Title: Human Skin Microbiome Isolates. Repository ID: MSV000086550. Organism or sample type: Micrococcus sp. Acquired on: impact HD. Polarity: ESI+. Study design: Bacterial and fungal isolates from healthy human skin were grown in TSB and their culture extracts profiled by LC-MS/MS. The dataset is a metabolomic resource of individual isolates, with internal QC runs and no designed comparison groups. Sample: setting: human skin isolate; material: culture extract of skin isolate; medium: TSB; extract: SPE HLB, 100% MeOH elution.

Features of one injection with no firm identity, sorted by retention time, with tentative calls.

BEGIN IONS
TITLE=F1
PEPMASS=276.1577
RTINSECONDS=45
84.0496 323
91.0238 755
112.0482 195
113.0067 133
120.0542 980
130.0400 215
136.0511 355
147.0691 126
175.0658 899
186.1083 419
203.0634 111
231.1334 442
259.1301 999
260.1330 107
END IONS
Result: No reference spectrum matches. Formula: undetermined. Mass differences fit NH3 to 259.1301.

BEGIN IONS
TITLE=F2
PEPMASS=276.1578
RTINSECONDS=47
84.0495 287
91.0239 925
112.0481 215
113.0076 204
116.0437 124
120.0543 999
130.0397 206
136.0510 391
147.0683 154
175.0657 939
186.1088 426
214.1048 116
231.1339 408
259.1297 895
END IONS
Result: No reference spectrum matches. Formula: undetermined. Mass differences fit NH3 to 259.1297.

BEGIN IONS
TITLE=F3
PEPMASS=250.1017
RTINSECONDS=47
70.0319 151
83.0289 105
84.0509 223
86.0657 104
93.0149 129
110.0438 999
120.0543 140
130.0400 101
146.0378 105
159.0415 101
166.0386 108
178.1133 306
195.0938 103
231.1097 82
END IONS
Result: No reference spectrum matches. Formula: undetermined. Small ions: 130.0400 C7H4N3+.
